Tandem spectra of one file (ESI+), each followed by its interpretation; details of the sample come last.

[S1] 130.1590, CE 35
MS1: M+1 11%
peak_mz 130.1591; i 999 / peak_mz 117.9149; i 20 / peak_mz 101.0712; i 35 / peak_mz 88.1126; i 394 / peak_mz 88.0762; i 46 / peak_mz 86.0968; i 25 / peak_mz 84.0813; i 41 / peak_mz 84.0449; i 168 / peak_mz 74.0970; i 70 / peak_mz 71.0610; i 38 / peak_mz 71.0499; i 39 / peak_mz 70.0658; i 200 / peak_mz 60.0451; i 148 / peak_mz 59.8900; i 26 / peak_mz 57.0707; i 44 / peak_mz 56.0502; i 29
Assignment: Ion formula C8H20N+; adduct and structure open. tR 12.4 min.

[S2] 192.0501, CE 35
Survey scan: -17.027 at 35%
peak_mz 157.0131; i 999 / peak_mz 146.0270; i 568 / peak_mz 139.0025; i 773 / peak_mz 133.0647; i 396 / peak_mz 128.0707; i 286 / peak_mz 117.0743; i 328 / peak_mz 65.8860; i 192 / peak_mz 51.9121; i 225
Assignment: Likely Aconitic acid, O=C(O)C=C(CC(=O)O)C(=O)O (C6H6O6, [M+NH4]+). tR 12.5 min.

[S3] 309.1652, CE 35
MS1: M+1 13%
peak_mz 304.8784; i 139 / peak_mz 304.8589; i 103 / peak_mz 291.1550; i 173; id C12H23N2O6+ (H2O lost) / peak_mz 274.1286; i 229; id C12H20NO6+ (H2O + NH3 lost) / peak_mz 273.1441; i 178 / peak_mz 256.1183; i 149; id C12H18NO5+ (2 H2O + NH3 lost) / peak_mz 239.1385; i 90 / peak_mz 228.1230; i 79; id C11H18NO4+ (CH7NO3 lost) / peak_mz 225.1231; i 165; id C11H17N2O3+ (CH8O4 lost) / peak_mz 212.1279; i 133; id C11H18NO3+ (CH7NO4 lost) / peak_mz 193.1343; i 131; id C11H17N2O+ / peak_mz 164.1071; i 87; id C10H14NO+ / peak_mz 147.1130; i 137; id C6H15N2O2+ / peak_mz 135.1162; i 75; id C10H15+ / peak_mz 130.0865; i 215; id C6H12NO2+ / peak_mz 129.1024; i 135; id C6H13N2O+ / peak_mz 128.0709; i 328; id C6H10NO2+ / peak_mz 111.0445; i 166; id C6H7O2+ / peak_mz 100.0761; i 74; id C5H10NO+ / peak_mz 97.1016; i 121; id C7H13+ / peak_mz 86.0971; i 177; id C5H12N+ / peak_mz 84.0813; i 999; id C5H10N+ / peak_mz 84.0449; i 118; id C4H6NO+ / peak_mz 83.0861; i 114; id C6H11+ / peak_mz 81.0705; i 92; id C6H9+ / peak_mz 81.0343; i 113; id C5H5O+ / peak_mz 70.0658; i 150; id C4H8N+ / peak_mz 69.0706; i 141; id C5H9+
Assignment: Tentatively fructosyl-lysine, NC(CCCCNCC(=O)C(O)C(O)C(O)CO)C(=O)O (C12H24N2O7, [M+H]+). Confidence 0.63. tR 12.5 min.
Candidates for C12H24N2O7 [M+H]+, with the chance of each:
fructosyl-lysine, NC(CCCCNCC(=O)C(O)C(O)C(O)CO)C(=O)O, p=63%
NCCCCC(NCC(=O)C(O)C(O)C(O)CO)C(=O)O, p=4%
none of these, p=33%

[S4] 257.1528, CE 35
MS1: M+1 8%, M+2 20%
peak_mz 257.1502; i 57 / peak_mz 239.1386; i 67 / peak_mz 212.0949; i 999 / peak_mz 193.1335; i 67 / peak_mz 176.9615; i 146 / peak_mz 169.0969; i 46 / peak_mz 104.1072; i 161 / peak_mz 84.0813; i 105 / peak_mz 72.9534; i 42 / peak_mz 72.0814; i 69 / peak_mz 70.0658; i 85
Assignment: Precursor loses C2H7N to 212.0949. Fragments with one fitting formula: 104.1072 C5H14NO+, 84.0813 C5H10N+, 72.0814 C4H10N+, 70.0658 C4H8N+. tR 12.4 min.

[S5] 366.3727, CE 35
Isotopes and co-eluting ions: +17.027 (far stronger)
peak_mz 366.3734; i 999; id C24H48NO+ precursor / peak_mz 349.3465; i 500; id C24H45O+ (NH3 lost) / peak_mz 331.3370; i 467; id C24H43+ (H2O + NH3 lost) / peak_mz 239.8663; i 239 / peak_mz 191.1792; i 275; id C14H23+ / peak_mz 184.1706; i 251; id C11H22NO+ / peak_mz 149.1324; i 652; id C11H17+ / peak_mz 135.1171; i 511; id C10H15+ / peak_mz 129.1024; i 339 / peak_mz 123.8465; i 204 / peak_mz 123.1173; i 289; id C9H15+ / peak_mz 121.1012; i 372; id C9H13+ / peak_mz 111.1173; i 277; id C8H15+ / peak_mz 109.1016; i 546; id C8H13+ / peak_mz 100.0759; i 479; id C5H10NO+ / peak_mz 97.1017; i 705; id C7H13+ / peak_mz 95.0860; i 760; id C7H11+ / peak_mz 85.1017; i 384; id C6H13+ / peak_mz 84.0814; i 349; id C5H10N+ / peak_mz 83.0862; i 782; id C6H11+ / peak_mz 81.0705; i 264; id C6H9+ / peak_mz 71.0862; i 390; id C5H11+ / peak_mz 70.0658; i 648; id C4H8N+ / peak_mz 69.0706; i 687; id C5H9+ / peak_mz 57.0707; i 474; id C4H9+ / peak_mz 55.0550; i 231; id C4H7+
Assignment: Tentatively the lipid FA 24:1 amide (C24H47NO, [M+H]+). A better scan would help confirm this. Confidence 0.55. tR 12.5 min.

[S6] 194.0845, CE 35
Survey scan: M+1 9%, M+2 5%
peak_mz 194.0845; i 999; id C7H16NO3S+ precursor / peak_mz 176.9617; i 49 / peak_mz 163.0388; i 29 / peak_mz 148.0392; i 46 / peak_mz 147.0804; i 24 / peak_mz 135.0441; i 90 / peak_mz 123.0112; i 277; id C3H7O3S+ (C4H9N lost) / peak_mz 72.0814; i 496; id C4H10N+ / peak_mz 71.0737; i 45
Assignment: Ion formula probably C7H16NO3S+. Confidence 0.77. tR 12.4 min.

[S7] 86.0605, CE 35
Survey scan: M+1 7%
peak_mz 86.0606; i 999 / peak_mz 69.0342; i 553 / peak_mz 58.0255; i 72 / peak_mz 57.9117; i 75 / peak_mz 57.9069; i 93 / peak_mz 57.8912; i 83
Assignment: Precursor loses NH3 to 69.0342. Fragments with one fitting formula: 69.0342 C4H5O+. tR 12.5 min.

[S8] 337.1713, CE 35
peak_mz 337.1713; i 649; id C12H25N4O7+ precursor / peak_mz 321.3150; i 472 / peak_mz 303.3044; i 448 / peak_mz 163.1481; i 219 / peak_mz 149.1324; i 395 / peak_mz 135.1169; i 514; id C10H15+ / peak_mz 128.1071; i 255; id C7H14NO+ / peak_mz 125.0962; i 192; id C8H13O+ / peak_mz 123.1170; i 262; id C9H15+ / peak_mz 121.1013; i 370; id C9H13+ / peak_mz 114.0917; i 437; id C6H12NO+ / peak_mz 111.1171; i 504; id C8H15+ / peak_mz 111.0807; i 316; id C7H11O+ / peak_mz 109.1014; i 457; id C8H13+ / peak_mz 107.0859; i 265; id C8H11+ / peak_mz 100.0761; i 292; id C5H10NO+ / peak_mz 97.1016; i 999; id C7H13+ / peak_mz 97.0652; i 235; id C6H9O+ / peak_mz 95.0860; i 636; id C7H11+ / peak_mz 93.0703; i 236; id C7H9+ / peak_mz 83.0861; i 873; id C6H11+ / peak_mz 81.0704; i 579; id C6H9+ / peak_mz 71.0862; i 367; id C5H11+ / peak_mz 70.0658; i 296; id C4H8N+ / peak_mz 69.0705; i 923; id C5H9+ / peak_mz 67.0549; i 268; id C5H7+ / peak_mz 57.0706; i 503; id C4H9+ / peak_mz 55.0550; i 303; id C4H7+
Assignment: Ion C12H25N4O7+, likely [M+H]+ of C12H24N4O7; structure open. A better scan would help confirm this. Confidence 0.75. tR 12.4 min.

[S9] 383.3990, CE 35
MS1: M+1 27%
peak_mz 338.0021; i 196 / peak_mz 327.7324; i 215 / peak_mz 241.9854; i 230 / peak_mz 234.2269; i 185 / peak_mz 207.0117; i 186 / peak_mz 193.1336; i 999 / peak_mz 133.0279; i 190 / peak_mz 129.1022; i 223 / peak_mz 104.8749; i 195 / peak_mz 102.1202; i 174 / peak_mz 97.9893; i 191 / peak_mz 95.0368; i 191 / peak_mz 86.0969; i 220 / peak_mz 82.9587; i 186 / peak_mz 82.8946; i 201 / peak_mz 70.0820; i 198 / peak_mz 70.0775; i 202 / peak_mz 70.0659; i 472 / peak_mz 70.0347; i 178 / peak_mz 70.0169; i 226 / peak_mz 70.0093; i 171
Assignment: Ion formula probably C24H51N2O+. Another ion of the same compound would help confirm this. tR 12.4 min.

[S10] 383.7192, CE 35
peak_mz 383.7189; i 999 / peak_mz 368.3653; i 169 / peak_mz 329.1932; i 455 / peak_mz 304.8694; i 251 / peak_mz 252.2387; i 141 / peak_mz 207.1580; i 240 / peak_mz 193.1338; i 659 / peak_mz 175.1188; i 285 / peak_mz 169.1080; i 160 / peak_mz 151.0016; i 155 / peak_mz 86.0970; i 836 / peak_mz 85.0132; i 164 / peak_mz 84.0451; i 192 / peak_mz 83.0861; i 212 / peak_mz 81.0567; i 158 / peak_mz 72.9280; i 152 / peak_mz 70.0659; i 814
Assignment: Fragments with one fitting formula: 86.0970 C5H12N+, 84.0451 C4H6NO+, 83.0861 C6H11+. The spectrum may be mixed. tR 12.5 min.

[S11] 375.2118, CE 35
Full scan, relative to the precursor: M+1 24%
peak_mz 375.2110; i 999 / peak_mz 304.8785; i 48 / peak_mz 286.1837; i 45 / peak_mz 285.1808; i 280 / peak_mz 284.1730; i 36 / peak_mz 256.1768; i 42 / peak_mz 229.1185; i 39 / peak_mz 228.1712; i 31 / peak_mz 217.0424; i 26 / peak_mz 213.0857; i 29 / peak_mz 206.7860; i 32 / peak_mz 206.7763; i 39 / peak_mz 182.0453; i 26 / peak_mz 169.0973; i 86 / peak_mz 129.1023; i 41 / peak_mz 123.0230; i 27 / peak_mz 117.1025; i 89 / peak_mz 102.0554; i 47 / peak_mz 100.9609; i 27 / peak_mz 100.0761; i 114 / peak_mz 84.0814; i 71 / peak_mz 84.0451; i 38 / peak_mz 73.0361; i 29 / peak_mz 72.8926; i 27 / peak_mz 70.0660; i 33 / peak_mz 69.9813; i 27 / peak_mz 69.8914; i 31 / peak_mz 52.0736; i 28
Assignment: Tentative formulas, best first: C17H31N2O7+ (score 0.38, explains 59%). Fragments with one fitting formula: 169.0973 C8H13N2O2+, 129.1023 C6H13N2O+, 117.1025 C5H13N2O+, 102.0554 C4H8NO2+, 100.0761 C5H10NO+, 84.0814 C5H10N+, 84.0451 C4H6NO+. tR 12.5 min.

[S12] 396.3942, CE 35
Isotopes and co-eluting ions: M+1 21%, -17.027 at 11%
peak_mz 314.6943; i 50 / peak_mz 304.8791; i 169 / peak_mz 228.9569; i 57 / peak_mz 203.2440; i 175 / peak_mz 150.0394; i 54 / peak_mz 146.1156; i 42 / peak_mz 129.1024; i 107; id C6H13N2O+ / peak_mz 112.0478; i 41 / peak_mz 84.0813; i 53; id C5H10N+ / peak_mz 84.0448; i 47; id C4H6NO+ / peak_mz 80.9882; i 44 / peak_mz 73.0048; i 42 / peak_mz 72.9439; i 47 / peak_mz 72.0813; i 49; id C4H10N+ / peak_mz 70.0658; i 94; id C4H8N+ / peak_mz 69.9889; i 48 / peak_mz 69.9795; i 42 / peak_mz 69.9316; i 59 / peak_mz 60.9451; i 42 / peak_mz 59.0611; i 999; id C2H7N2+
Assignment: Ion formula probably C24H50N3O+. Another ion of the same compound would help confirm this. Confidence 0.82. tR 12.4 min.

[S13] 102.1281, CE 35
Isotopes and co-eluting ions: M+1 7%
peak_mz 102.1281; i 999; id C6H16N+ precursor / peak_mz 74.0971; i 134; id C4H12N+ (C2H4 lost) / peak_mz 72.0815; i 21; id C4H10N+ (C2H6 lost) / peak_mz 60.0815; i 6; id C3H10N+ (C3H6 lost) / peak_mz 58.0659; i 40; id C3H8N+ (C3H8 lost)
Assignment: Tentatively Triethylamine, CCN(CC)CC (C6H15N, [M+H]+). Class: Organonitrogen compounds. Confidence 0.55. tR 12.5 min.
Candidates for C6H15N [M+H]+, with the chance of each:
Triethylamine, CCN(CC)CC, p=55%
none of these, p=45%

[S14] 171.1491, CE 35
peak_mz 171.1493; i 535; id C9H19N2O+ precursor / peak_mz 154.0865; i 41 / peak_mz 126.1106; i 57 / peak_mz 125.1076; i 999; id C7H13N2+ (C2H6O lost) / peak_mz 89.0715; i 306; id C3H9N2O+ (C6H10 lost) / peak_mz 83.0861; i 52; id C6H11+ (C3H8N2O lost) / peak_mz 72.0451; i 180; id C3H6NO+ (C6H13N lost)
Assignment: Ion C9H19N2O+, likely [M+H]+ of C9H18N2O; structure open. Confidence 0.80. The spectrum may be mixed. tR 12.5 min.

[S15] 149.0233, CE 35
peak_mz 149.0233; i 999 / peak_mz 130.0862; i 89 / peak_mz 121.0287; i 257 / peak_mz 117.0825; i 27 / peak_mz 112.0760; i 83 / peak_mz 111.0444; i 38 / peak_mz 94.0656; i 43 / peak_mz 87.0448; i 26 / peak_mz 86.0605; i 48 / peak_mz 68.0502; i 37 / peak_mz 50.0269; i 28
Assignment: Ion formula probably C8H5O3+. tR 12.5 min.

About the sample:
Source: Bacteroides fragilis
Mass spectrometer: Thermo Q-Exactive HF
Method: HILIC-HRMS
Strain: ATCC 25285
Material: microbial cells
Treatment: 13C-labelled inulin tracer
Time: 24 h
Dataset: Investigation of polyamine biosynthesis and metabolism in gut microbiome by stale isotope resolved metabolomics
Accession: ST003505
